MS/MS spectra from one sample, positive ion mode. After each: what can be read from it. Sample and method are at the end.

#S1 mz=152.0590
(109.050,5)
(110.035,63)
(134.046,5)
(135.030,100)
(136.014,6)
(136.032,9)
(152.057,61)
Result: No confident formula. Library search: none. tR 2.5 min.

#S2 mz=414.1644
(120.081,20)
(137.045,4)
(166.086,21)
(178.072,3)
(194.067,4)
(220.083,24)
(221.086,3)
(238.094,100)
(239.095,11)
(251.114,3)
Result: Small ions: 120.081 C8H10N+. Tentative formulas, best first: C16H32NO7S2+, score 0.11. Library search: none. tR 3.8 min.

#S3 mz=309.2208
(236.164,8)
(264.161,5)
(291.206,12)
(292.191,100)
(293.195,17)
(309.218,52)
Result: Tentative composition C17H29N2O3+. Estimated probability 0.75. tR 9.7 min.
Peak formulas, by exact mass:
- m/z 309.218 C17H29N2O3+ precursor
- m/z 292.191 C17H26NO3+ (NH3 lost)
- m/z 291.206 C17H27N2O2+ (H2O lost)
- m/z 236.164 C14H22NO2+ (C3H7NO lost)

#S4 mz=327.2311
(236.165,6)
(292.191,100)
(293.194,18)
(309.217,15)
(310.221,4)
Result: Neutral losses: H2O to 309.217, H2O + NH3 to 292.191. Tentative formulas, best first: C17H31N2O4+, score 0.66. The first would be C17H30N2O4 as [M+H]+. Under C17H31N2O4+: fragments: 309.217 C17H29N2O3+, 292.191 C17H26NO3+, 236.165 C14H22NO2+. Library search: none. tR 11.0 min.

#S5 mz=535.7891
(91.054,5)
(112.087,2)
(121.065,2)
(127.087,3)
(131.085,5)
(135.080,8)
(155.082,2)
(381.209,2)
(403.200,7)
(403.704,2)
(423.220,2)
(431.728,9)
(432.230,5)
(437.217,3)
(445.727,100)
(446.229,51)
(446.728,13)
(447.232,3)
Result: Small ions: 135.080 C9H11O+, 131.085 C10H11+, 91.054 C7H7+. No confident formula. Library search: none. tR 11.7 min.

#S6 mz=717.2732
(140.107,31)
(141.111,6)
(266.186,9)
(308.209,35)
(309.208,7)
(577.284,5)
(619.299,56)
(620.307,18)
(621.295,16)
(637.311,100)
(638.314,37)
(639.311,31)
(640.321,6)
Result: Neutral losses: SO3 to 637.311. Small ions: 140.107 C8H14NO+. No confident formula. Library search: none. tR 11.7 min.

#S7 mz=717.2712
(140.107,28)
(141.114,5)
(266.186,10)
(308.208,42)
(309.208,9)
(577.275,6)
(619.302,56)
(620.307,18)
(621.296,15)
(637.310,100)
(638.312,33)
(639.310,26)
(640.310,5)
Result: Neutral losses: SO3 to 637.310. Small ions: 141.114 C6H13N4+, 140.107 C8H14NO+. No confident formula. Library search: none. tR 12.2 min.

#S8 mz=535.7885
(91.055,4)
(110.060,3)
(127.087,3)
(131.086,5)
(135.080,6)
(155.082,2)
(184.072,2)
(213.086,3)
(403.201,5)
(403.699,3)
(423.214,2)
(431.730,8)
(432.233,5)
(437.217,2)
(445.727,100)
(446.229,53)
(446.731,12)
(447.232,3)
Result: Small ions: 135.080 C9H11O+, 131.086 C10H11+. No confident formula. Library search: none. tR 12.3 min.

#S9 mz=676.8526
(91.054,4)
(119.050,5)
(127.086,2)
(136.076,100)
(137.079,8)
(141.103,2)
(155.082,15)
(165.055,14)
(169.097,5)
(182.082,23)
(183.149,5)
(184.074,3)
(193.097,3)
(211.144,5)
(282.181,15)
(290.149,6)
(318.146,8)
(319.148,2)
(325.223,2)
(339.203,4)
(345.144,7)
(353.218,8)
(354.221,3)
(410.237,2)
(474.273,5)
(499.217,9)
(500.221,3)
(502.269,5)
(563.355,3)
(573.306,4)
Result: Small ions: 169.097 C8H13N2O2+, 155.082 C7H11N2O2+, 136.076 C8H10NO+. No confident formula. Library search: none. tR 13.1 min.

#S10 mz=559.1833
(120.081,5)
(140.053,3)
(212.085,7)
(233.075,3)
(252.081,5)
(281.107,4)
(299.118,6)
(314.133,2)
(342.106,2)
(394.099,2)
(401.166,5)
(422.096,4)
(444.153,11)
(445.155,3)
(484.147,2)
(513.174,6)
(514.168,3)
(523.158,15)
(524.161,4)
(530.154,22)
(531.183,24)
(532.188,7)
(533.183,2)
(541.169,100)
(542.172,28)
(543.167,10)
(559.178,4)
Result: Neutral losses: H2O to 541.169, CO to 531.183, 2 H2O to 523.158. No confident formula. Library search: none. tR 13.2 min.

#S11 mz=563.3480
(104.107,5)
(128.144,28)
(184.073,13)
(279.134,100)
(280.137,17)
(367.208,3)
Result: Small ions: 104.107 C5H14NO+. Tentative formulas, best first: C29H47N4O7+, score 0.08. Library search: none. tR 14.7 min.

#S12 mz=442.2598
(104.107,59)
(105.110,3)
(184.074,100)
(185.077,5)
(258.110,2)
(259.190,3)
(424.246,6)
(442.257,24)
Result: Tentatively the lipid LPC 11:0;O (C19H40NO8P, [M+H]+). Estimated probability 0.62. tR 15.4 min.
Peak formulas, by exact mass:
- m/z 442.257 C19H41NO8P+ precursor
- m/z 424.246 C19H39NO7P+ (H2O lost)
- m/z 184.074 C5H15NO4P+
- m/z 104.107 C5H14NO+

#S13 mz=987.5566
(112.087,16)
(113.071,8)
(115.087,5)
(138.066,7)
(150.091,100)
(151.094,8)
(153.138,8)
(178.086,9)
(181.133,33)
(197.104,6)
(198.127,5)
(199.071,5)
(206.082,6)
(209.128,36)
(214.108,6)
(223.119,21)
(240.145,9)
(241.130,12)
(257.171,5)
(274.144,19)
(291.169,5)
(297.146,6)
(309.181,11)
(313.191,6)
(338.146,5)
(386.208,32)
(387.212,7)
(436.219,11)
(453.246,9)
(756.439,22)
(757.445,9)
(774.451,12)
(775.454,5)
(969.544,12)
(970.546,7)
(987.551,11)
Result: Small ions: 153.138 C9H17N2+, 150.091 C9H12NO+, 138.066 C6H8N3O+, 113.071 C5H9N2O+, 112.087 C5H10N3+. No confident formula. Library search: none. tR 15.7 min.

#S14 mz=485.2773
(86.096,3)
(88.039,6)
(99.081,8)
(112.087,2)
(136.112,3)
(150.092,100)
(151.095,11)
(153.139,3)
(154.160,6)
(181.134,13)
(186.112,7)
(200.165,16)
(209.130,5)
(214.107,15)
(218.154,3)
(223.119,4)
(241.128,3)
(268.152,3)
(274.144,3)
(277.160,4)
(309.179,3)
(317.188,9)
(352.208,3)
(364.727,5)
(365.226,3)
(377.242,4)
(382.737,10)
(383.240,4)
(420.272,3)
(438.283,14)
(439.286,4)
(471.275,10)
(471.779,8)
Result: Small ions: 150.092 C9H12NO+, 99.081 C6H11O+, 88.039 C3H6NO2+. No confident formula. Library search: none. tR 15.8 min.

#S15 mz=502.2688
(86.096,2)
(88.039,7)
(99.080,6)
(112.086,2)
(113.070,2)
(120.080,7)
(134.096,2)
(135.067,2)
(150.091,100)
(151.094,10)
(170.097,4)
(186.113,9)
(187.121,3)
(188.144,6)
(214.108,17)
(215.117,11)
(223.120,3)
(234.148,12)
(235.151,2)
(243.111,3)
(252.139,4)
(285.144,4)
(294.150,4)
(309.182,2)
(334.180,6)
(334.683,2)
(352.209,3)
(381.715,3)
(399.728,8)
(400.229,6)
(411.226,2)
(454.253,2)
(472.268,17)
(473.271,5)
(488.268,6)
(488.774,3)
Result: Small ions: 150.091 C9H12NO+, 120.080 C8H10N+, 99.080 C6H11O+, 88.039 C3H6NO2+. No confident formula. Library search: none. tR 15.9 min.

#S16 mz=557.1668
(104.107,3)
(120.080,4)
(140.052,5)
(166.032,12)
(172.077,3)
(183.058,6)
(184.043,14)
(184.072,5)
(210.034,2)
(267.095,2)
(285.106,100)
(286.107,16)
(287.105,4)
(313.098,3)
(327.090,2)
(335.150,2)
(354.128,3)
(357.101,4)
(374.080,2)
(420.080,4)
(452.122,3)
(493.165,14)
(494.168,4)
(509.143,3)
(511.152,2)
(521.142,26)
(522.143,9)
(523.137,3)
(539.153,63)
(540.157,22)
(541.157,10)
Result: Neutral losses: H2O to 539.153, 2 H2O to 521.142. No confident formula. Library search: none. tR 17.8 min.

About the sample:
Source given for the study: freshwater phytoplankton environmental sample
MS platform: impact
Extract: 75% methanol in water
Material: plankton net biomass from pond surface water
Method: C18 reversed-phase, ESI positive, Bruker Impact HD QTOF
Setting: eutrophic fishpond
Dataset: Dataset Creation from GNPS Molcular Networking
